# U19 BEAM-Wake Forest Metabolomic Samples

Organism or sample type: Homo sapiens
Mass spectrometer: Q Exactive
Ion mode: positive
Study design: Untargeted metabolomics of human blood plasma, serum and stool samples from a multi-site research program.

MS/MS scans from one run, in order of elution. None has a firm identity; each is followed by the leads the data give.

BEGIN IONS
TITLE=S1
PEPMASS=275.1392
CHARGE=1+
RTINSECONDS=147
55.0547 7 C4H7+
70.0654 14 C4H8N+
84.0809 42 C5H10N+ (C10H9NO3 lost)
95.0856 9 C7H11+ (C8H8N2O3 lost)
97.0648 15 C6H9O+ (C9H10N2O2 lost)
99.0441 17 C5H7O2+ (C10H12N2O lost)
100.0757 9 C5H10NO+ (C10H9NO2 lost)
101.0598 21 C5H9O2+ (C10H10N2O lost)
111.0806 10 C7H11O+ (C8H8N2O2 lost)
112.0758 100 C6H10NO+ (C9H9NO2 lost)
114.0551 22 C5H8NO2+ (C10H11NO lost)
128.0709 9 C6H10NO2+ (C9H9NO lost)
130.0654 14 C9H8N+ (C6H11NO3 lost)
130.0866 67 C6H12NO2+ (C9H7NO lost)
135.0807 10 C9H11O+ (C6H8N2O2 lost)
140.0710 91 C7H10NO2+ (C8H9NO lost)
141.0743 8
142.0501 14 C6H8NO3+ (C9H11N lost)
153.0912 8 C9H13O2+ (C6H6N2O lost)
160.0605 19
163.0753 10 C10H11O2+ (C5H8N2O lost)
174.0763 13
177.0913 11 C11H13O2+ (C4H6N2O lost)
177.1276 9 C12H17O+ (C3H2N2O2 lost)
181.0862 25 C10H13O3+ (C5H6N2 lost)
205.0863 9 C12H13O3+ (C3H6N2 lost)
205.1226 23 C13H17O2+ (C2H2N2O lost)
215.0815 10 C12H11N2O2+ (C3H8O lost)
223.0966 30
223.1329 36
241.1071 16
241.1434 29
257.0920 12
257.1283 39 C15H17N2O2+ (H2O lost)
259.1543 11
275.1387 19 C15H19N2O3+ (precursor)
END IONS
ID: Likely formula C15H18N2O3 ([M+H]+, ion C15H19N2O3+). This scan alone may not settle the call. Confidence 0.75.

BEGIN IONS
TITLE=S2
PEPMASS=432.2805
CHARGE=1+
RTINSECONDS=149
73.0651 1
85.0285 3
87.0441 5 C4H7O2+
89.0597 100 C4H9O2+
90.0631 4
97.0285 1
127.0393 1
131.0706 2
133.0862 59 C6H13O3+
134.0895 4
145.0498 2
177.1124 12 C8H17O4+
178.1157 1
221.1384 2
327.2013 1
371.2280 1
415.2538 8 C18H39O10+ (NH3 lost)
416.2572 2
END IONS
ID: Likely Nonaethylene glycol, OCCOCCOCCOCCOCCOCCOCCOCCOCCO (C18H38O10, [M+NH4]+). Likely class: Organooxygen compounds. Confidence 0.88.
Ranked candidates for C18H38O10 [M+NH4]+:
Nonaethylene glycol, OCCOCCOCCOCCOCCOCCOCCOCCOCCO (88%)
something else (12%)

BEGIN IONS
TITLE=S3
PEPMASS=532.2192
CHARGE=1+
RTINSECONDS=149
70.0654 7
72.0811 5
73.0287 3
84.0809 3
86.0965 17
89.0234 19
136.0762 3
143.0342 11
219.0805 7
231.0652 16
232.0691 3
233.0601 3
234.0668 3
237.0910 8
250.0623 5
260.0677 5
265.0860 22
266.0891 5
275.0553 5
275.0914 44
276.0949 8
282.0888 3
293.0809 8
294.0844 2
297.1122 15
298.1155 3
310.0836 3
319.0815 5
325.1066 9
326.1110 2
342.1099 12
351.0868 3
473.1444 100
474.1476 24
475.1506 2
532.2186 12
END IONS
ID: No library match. Ranked ion formulas (unconfirmed): C27H34NO10+ (90% of fragment height). Fragments with one fitting formula: 143.0342 C6H7O4+, 89.0234 C3H5O3+, 86.0965 C5H12N+, 70.0654 C4H8N+. Often a marker: 86.0965 (leucine or isoleucine immonium); isomers are possible.

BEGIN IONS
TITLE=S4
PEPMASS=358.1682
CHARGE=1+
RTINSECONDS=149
59.0496 6 C3H7O+
70.0654 15 C4H8N+
72.0811 16 C4H10N+
84.0809 7 C5H10N+
86.0602 4 C4H8NO+
86.0965 41 C5H12N+
88.0758 6 C4H10NO+
89.0597 8
101.0599 4 C5H9O2+
103.0755 9 C5H11O2+
109.0649 4 C7H9O+
112.0759 4 C6H10NO+
116.0709 4 C5H10NO2+
126.0915 4 C7H12NO+
127.0505 5
128.0709 7 C6H10NO2+
129.1025 4
132.1023 5 C6H14NO2+
133.0862 5
140.0711 4 C7H10NO2+
141.1025 7
144.0656 4 C6H10NO3+
153.0911 8 C9H13O2+
155.1180 18
172.0605 22 C7H10NO4+ (C10H18OS lost)
183.1132 7
200.1032 5
200.1399 36
214.1076 8 C10H16NO4+ (C7H12OS lost)
228.1343 5
229.1548 7
232.1179 4 C10H18NO5+ (C7H10S lost)
245.1133 10
340.1575 14 C17H26NO4S+ (H2O lost)
341.1623 4
358.1682 100 C17H28NO5S+ (precursor)
END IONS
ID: Tentative composition C17H28NO5S+. This scan alone may not settle the call. Confidence 0.81.

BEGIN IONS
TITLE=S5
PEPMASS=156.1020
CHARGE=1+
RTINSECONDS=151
55.0547 6 C4H7+ (C4H7NO2 lost)
57.0339 2 C3H5O+ (C5H9NO lost)
67.0546 7 C5H7+ (C3H7NO2 lost)
69.0702 29 C5H9+ (C3H5NO2 lost)
71.0494 5 C4H7O+ (C4H7NO lost)
78.9972 5
79.0544 3 C6H7+ (C2H7NO2 lost)
81.0700 4 C6H9+ (C2H5NO2 lost)
82.0652 3 C5H8N+ (C3H6O2 lost)
83.0856 4 C6H11+ (C2H3NO2 lost)
86.0966 4 C5H12N+ (C3H2O2 lost)
93.0699 12 C7H9+ (CH5NO2 lost)
95.0491 3 C6H7O+ (C2H7NO lost)
95.0855 25 C7H11+ (CH3NO2 lost)
96.0444 2 C5H6NO+ (C3H8O lost)
96.0809 3 C6H10N+ (C2H4O2 lost)
96.0889 2
97.0077 9
97.0649 24 C6H9O+ (C2H5NO lost)
98.0965 3 C6H12N+ (C2H2O2 lost)
99.0441 3 C5H7O2+ (C3H7N lost)
106.9921 26
109.0650 4 C7H9O+ (CH5NO lost)
109.1014 4
110.0602 10 C6H8NO+ (C2H6O lost)
110.0714 3
110.0965 10 C7H12N+ (CH2O2 lost)
111.0806 14 C7H11O+ (CH3NO lost)
111.9685 2
125.0028 27
126.0917 11 C7H12NO+ (CH2O lost)
128.1071 3 C7H14NO+ (CO lost)
138.0917 16 C8H12NO+ (H2O lost)
139.0757 13 C8H11O2+ (NH3 lost)
141.0913 3
156.1019 100 C8H14NO2+ (precursor)
END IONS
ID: Likely formula C8H13NO2 ([M+H]+, ion C8H14NO2+). Confidence 0.79.

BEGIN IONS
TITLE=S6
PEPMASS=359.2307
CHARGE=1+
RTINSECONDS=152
69.0702 3
70.0654 15 C4H8N+
72.0810 4 C4H10N+
82.0652 3
84.0808 3
86.0965 94 C5H12N+
87.0553 5 C3H7N2O+
87.0998 5
88.0394 3
99.0442 3
116.0708 6 C5H10NO2+
120.0809 5 C8H10N+
128.0708 12 C6H10NO2+
132.1022 10 C6H14NO2+
137.0236 11 C7H5O3+
138.0917 4 C8H12NO+
140.0710 3
141.1025 10 C7H13N2O+
155.1180 27 C8H15N2O+
157.1334 4 C8H17N2O+
166.0864 5 C9H12NO2+ (C7H19N3O3 lost)
174.0762 16 C7H12NO4+ (C9H19N3O lost)
183.1131 20 C9H15N2O2+ (C7H16N2O3 lost)
200.1398 100 C9H18N3O2+ (C7H13NO3 lost)
201.1238 8 C9H17N2O3+ (C7H14N2O2 lost)
201.1435 9
213.1233 4 C10H17N2O3+ (C6H14N2O2 lost)
228.1343 20 C10H18N3O3+ (C6H13NO2 lost)
229.1182 3
229.1550 5 C11H21N2O3+ (C5H10N2O2 lost)
245.1132 6 C10H17N2O5+ (C6H14N2 lost)
245.1857 3
255.1700 3
299.0550 13
325.1771 3
341.0656 7
END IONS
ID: [M+H]+ of C16H30N4O5; a weak lead is Asn-Leu-Ile, CCC(C)C(NC(=O)C(CC(C)C)NC(=O)C(N)CC(N)=O)C(=O)O or something close to it. Likely class: Polypeptides. Confidence 0.52.

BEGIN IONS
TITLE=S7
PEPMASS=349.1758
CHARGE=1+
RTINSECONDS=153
55.0547 6 C4H7+
70.0654 4 C4H8N+
71.0494 1
72.0811 2 C4H10N+
83.0493 2 C5H7O+
84.0809 2 C5H10N+
86.0965 5 C5H12N+
93.0698 1
95.0491 1
95.0856 1
97.0649 1
99.0441 2 C5H7O2+
100.0757 1
101.0598 5 C5H9O2+
109.0648 2 C7H9O+
111.0805 1
116.0707 3 C5H10NO2+
120.0811 2 C8H10N+
123.0807 1 C8H11O+
125.0600 2 C7H9O2+
125.0964 1
127.0757 1
127.1120 1
149.0711 3 C8H9N2O+
153.0911 1 C9H13O2+ (C9H12N2O3 lost)
163.0615 2
170.0812 1
182.0813 1 C9H12NO3+ (C9H13NO2 lost)
191.1068 1
207.1129 1
209.1175 5 C12H17O3+ (C6H8N2O2 lost)
210.1207 1
249.1234 31 C13H17N2O3+ (C5H8O2 lost)
250.1271 4
295.1902 2
349.1759 100 C18H25N2O5+ (precursor)
END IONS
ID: Likely formula C18H24N2O5 ([M+H]+, ion C18H25N2O5+). This scan alone may not settle the call. Confidence 0.75.

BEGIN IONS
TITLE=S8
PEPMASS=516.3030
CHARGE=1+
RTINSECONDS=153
69.0338 17 C4H5O+
73.0287 5 C3H5O2+
73.0650 2
81.0336 3
83.0492 12 C5H7O+
85.0285 2
87.0441 44 C4H7O2+
88.0475 2
89.0597 100 C4H9O2+
90.0631 5
95.0491 5 C6H7O+
99.0441 39 C5H7O2+
100.0474 2
107.0704 2
111.0442 23 C6H7O2+
113.0598 2
125.0599 11 C7H9O2+
129.0548 4 C6H9O3+
131.0706 7 C6H11O3+
133.0862 52 C6H13O3+
134.0895 3
137.0601 5 C8H9O2+
151.0966 5 C6H15O4+
155.0704 21 C8H11O3+
173.0811 6 C8H13O4+
175.0967 4 C8H15O4+
177.1123 8 C8H17O4+
195.1232 5 C8H19O5+
199.0969 4
239.1490 2
243.1227 4
261.1334 4
287.1490 4
305.1594 5
499.2750 8 C22H43O12+ (NH3 lost)
500.2780 2
END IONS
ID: Tentative composition C22H46NO12+. Confidence 0.69.
Ranked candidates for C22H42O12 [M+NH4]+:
OCCOCCOCCOCCOC1COC2C(OCCOCCOCCOCCO)COC12 (28%)
O=C(CCCCC(=O)OCCOCCOCCOCCO)OCCOCCOCCOCCO (6%)
OCCOCCOCCOCCOCCOC1COC2C(OCCOCCOCCO)COC12 (in silico) (3%)
something else (63%)

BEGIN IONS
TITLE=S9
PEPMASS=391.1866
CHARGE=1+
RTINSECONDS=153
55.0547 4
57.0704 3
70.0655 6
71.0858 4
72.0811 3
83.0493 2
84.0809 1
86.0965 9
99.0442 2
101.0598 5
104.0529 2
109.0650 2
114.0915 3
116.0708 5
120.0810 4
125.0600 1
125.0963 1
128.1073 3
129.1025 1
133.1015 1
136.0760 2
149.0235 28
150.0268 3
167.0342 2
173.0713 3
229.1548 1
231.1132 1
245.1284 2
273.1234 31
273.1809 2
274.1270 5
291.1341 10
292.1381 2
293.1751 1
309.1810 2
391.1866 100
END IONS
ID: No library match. Ranked ion formulas (unconfirmed): C20H27N2O6+ (95% of fragment height). Assuming C20H27N2O6+: peaks explained: 309.1810 C16H25N2O4+, 291.1341 C15H19N2O4+, 273.1234 C15H17N2O3+, 245.1284 C14H17N2O2+, 229.1548 C11H21N2O3+, 173.0713 C10H9N2O+, 167.0342 C8H7O4+, 149.0235 C8H5O3+, 136.0760 C8H10NO+, 133.1015 C10H13+, 128.1073 C7H14NO+, 125.0963 C8H13O+, 125.0600 C7H9O2+, 120.0810 C8H10N+, 116.0708 C5H10NO2+, 114.0915 C6H12NO+, 109.0650 C7H9O+, 101.0598 C5H9O2+, 99.0442 C5H7O2+, 86.0965 C5H12N+, 84.0809 C5H10N+, 83.0493 C5H7O+, 72.0811 C4H10N+, 71.0858 C5H11+, 70.0655 C4H8N+, 57.0704 C4H9+, 55.0547 C4H7+.

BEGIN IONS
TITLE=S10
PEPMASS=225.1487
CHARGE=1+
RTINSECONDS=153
71.0494 12 C4H7O+ (C9H14O2 lost)
81.0700 16 C6H9+ (C7H12O3 lost)
85.0285 39 C4H5O2+ (C9H16O lost)
85.0648 10 C5H9O+ (C8H12O2 lost)
93.0699 17 C7H9+ (C6H12O3 lost)
95.0491 10 C6H7O+ (C7H14O2 lost)
95.0855 13 C7H11+ (C6H10O3 lost)
97.0648 11 C6H9O+ (C7H12O2 lost)
99.0441 33 C5H7O2+ (C8H14O lost)
105.0700 11 C8H9+ (C5H12O3 lost)
107.0856 22 C8H11+ (C5H10O3 lost)
109.0649 15 C7H9O+ (C6H12O2 lost)
109.1013 19 C8H13+ (C5H8O3 lost)
111.0805 10 C7H11O+ (C6H10O2 lost)
119.0857 21 C9H11+ (C4H10O3 lost)
121.0649 13 C8H9O+ (C5H12O2 lost)
121.1014 33 C9H13+ (C4H8O3 lost)
123.0806 40 C8H11O+ (C5H10O2 lost)
123.1170 48 C9H15+ (C4H6O3 lost)
125.0963 17 C8H13O+ (C5H8O2 lost)
127.0756 10 C7H11O2+ (C6H10O lost)
133.1015 18 C10H13+ (C3H8O3 lost)
137.0965 10 C9H13O+ (C4H8O2 lost)
139.0757 15 C8H11O2+ (C5H10O lost)
143.1069 9 C8H15O2+ (C5H6O lost)
149.0962 31 C10H13O+ (C3H8O2 lost)
151.1118 14 C10H15O+ (C3H6O2 lost)
161.0960 13 C11H13O+ (C2H8O2 lost)
161.1324 14 C12H17+ (CH2O2 + H2O lost)
180.1022 13
189.1277 12 C13H17O+ (2 H2O lost)
199.0870 100
207.1383 35 C13H19O2+ (H2O lost)
208.0970 16
209.1538 15
225.1484 10 C13H21O3+ (precursor)
END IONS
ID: Likely formula C13H20O3 ([M+H]+, ion C13H21O3+). Confidence 0.91.

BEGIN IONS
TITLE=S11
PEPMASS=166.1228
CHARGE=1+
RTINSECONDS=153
55.0547 2 C4H7+ (C6H9NO lost)
67.0546 1 C5H7+ (C5H9NO lost)
71.0494 1 C4H7O+ (C6H9N lost)
79.0544 4 C6H7+ (C4H9NO lost)
81.0700 4 C6H9+ (C4H7NO lost)
83.0856 3 C6H11+ (C4H5NO lost)
84.9598 28
85.0649 2 C5H9O+ (C5H7N lost)
87.0442 1
89.0597 1
91.0542 2 C7H7+ (C3H9NO lost)
93.0699 6 C7H9+ (C3H7NO lost)
95.0492 3 C6H7O+ (C4H9N lost)
95.0856 3 C7H11+ (C3H5NO lost)
97.0648 2 C6H9O+ (C4H7N lost)
102.9704 4
105.0700 2 C8H9+ (C2H7NO lost)
107.0492 2 C7H7O+ (C3H9N lost)
107.0856 9 C8H11+ (C2H5NO lost)
109.0523 5 C6H7NO+•
109.0649 7 C7H9O+ (C3H7N lost)
119.0858 1 C9H11+ (CH5NO lost)
120.0810 10 C8H10N+ (C2H6O lost)
121.0650 4 C8H9O+ (C2H7N lost)
121.1014 13 C9H13+ (CH3NO lost)
123.0806 4 C8H11O+ (C2H5N lost)
123.1171 1 C9H15+ (HNCO lost)
125.0599 2
125.0964 2 C8H13O+ (C2H3N lost)
125.9864 1
126.0916 6 C7H12NO+ (C3H4 lost)
131.0858 3 C10H11+ (H2O + NH3 lost)
139.1122 2 C9H15O+ (HCN lost)
149.0599 2
149.0963 6 C10H13O+ (NH3 lost)
166.1228 100 C10H16NO+ (precursor)
END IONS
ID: The ion is C10H16NO+. Confidence 0.93.

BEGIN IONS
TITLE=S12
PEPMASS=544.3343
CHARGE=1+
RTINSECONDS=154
55.0548 11 C4H7+
69.0338 19 C4H5O+
70.0654 63
72.0811 40
74.0604 9
84.0810 25
86.0965 97
87.0442 48 C4H7O2+
89.0598 100 C4H9O2+
99.0442 37 C5H7O2+
102.0551 8
110.0714 13
111.0442 41 C6H7O2+
116.0708 16
120.0810 15
125.0601 12 C7H9O2+
126.0915 11
129.1025 14
131.0495 57 C9H7O+
131.0705 9 C6H11O3+
132.1021 9
133.0863 68 C6H13O3+
136.0762 14
137.0603 16 C8H9O2+
143.1182 15
147.0442 12 C9H7O2+
155.0704 31 C8H11O3+
163.0754 64 C10H11O2+
173.0813 11 C8H13O4+
173.1287 11
175.0757 19 C11H11O2+
177.1124 10 C8H17O4+
193.0864 14 C11H13O3+
229.1549 15
403.0959 22
499.2746 17 C22H43O12+ (C2H7N lost)
END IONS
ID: Tentative composition C24H50NO12+. This scan alone may not settle the call. Confidence 0.72.

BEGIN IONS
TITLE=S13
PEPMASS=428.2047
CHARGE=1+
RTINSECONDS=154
60.0812 5 C3H10N+
70.0655 3
72.0811 1
86.0965 19 C5H12N+
97.1013 1
104.1071 97 C5H14NO+
105.1105 5
116.0708 2
120.0810 1
125.0001 5 C2H6O4P+
125.0964 2
184.0737 100 C5H15NO4P+
185.0772 5
189.1124 1
237.1234 1
245.1383 2
410.1942 4
428.2048 9 C17H35NO9P+ (precursor)
END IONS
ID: Likely the lipid LPC 9:1;O2 (C17H34NO9P, [M+H]+). Confidence 0.78.

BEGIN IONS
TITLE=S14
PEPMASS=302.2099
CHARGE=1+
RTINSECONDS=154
69.0702 3
70.0654 2
74.0967 3
75.0555 9 C2H7N2O+
84.0809 3
85.0285 5 C4H5O2+
86.0965 52 C5H12N+
87.0998 3
97.0649 3
99.0441 7 C5H7O2+
100.0757 2
101.0598 4 C5H9O2+
109.0650 3
112.0758 5 C6H10NO+ (C8H18N2O3 lost)
116.0707 3
123.0807 3
125.0600 6 C7H9O2+ (C7H19N3O2 lost)
132.1022 14 C6H14NO2+ (C8H14N2O2 lost)
140.0709 4 C7H10NO2+ (C7H18N2O2 lost)
141.0913 3
143.1181 100 C7H15N2O+ (C7H13NO3 lost)
144.1214 8
145.0497 2
162.0549 4 C9H8NO2+ (C5H20N2O2 lost)
171.1129 20 C8H15N2O2+ (C6H13NO2 lost)
221.1176 3
249.1123 8
249.1483 2
256.1905 3
266.1750 3
267.1227 18
268.1266 3
269.1383 2
285.1331 3
286.1073 4
286.2011 3
END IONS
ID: Tentative composition C14H28N3O4+. Confidence 0.69.

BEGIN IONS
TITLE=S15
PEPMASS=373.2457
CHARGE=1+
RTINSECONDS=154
69.0702 3
70.0654 6 C4H8N+
72.0811 5 C4H10N+
74.0966 2
83.0605 6 C4H7N2+
84.0445 9 C4H6NO+
84.0808 5 C5H10N+
86.0965 100 C5H12N+
87.0998 5
89.0598 6
101.0598 3
102.0550 5 C4H8NO2+
109.0650 3
120.0809 3
129.0662 7 C5H9N2O2+
129.1025 3
131.1182 2
132.1022 45 C6H14NO2+
133.0862 3
133.1058 3
141.0661 6 C6H9N2O2+
143.1183 3
155.0814 4
157.1335 8 C8H17N2O+
185.1290 2
196.1450 23 C10H18N3O+ (C7H15NO4 lost)
197.1290 35 C10H17N2O2+ (C7H16N2O3 lost)
198.1326 3
214.1553 10 C10H20N3O2+ (C7H13NO3 lost)
215.1391 21 C10H19N2O3+ (C7H14N2O2 lost)
224.1394 7 C11H18N3O2+ (C6H15NO3 lost)
225.1234 7 C11H17N2O3+ (C6H16N2O2 lost)
242.1500 8 C11H20N3O3+ (C6H13NO2 lost)
243.1341 13 C11H19N2O4+ (C6H14N2O lost)
268.1658 6 C13H22N3O3+ (C4H11NO2 lost)
355.2341 8 C17H31N4O4+ (H2O lost)
END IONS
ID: [M+H]+ of C17H32N4O5; a weak lead is Gln-Leu-Ile, CCC(C)C(NC(=O)C(CC(C)C)NC(=O)C(N)CCC(N)=O)C(=O)O or something close to it. Confidence 0.51.

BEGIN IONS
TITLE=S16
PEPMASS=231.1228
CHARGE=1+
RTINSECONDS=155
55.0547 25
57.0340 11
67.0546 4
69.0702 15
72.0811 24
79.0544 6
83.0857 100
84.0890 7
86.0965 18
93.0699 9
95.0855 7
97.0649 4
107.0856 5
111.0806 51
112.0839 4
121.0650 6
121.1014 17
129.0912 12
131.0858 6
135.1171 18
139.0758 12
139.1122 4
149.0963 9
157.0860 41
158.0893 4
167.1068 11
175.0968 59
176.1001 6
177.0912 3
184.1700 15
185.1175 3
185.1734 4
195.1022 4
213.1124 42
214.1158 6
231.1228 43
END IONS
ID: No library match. No confident formula. Neutral losses: H2O to 213.1124, CH2O2 + H2O to 167.1068, C6H10O5 to 69.0702. Fragments with one fitting formula: 157.0860 C8H13O3+, 139.0758 C8H11O2+, 129.0912 C7H13O2+, 121.1014 C9H13+, 111.0806 C7H11O+, 107.0856 C8H11+, 95.0855 C7H11+, 93.0699 C7H9+, 86.0965 C5H12N+, 83.0857 C6H11+, 79.0544 C6H7+, 72.0811 C4H10N+, 69.0702 C5H9+, 57.0340 C3H5O+, 55.0547 C4H7+. Often a marker: 86.0965 (leucine or isoleucine immonium); isomers are possible.
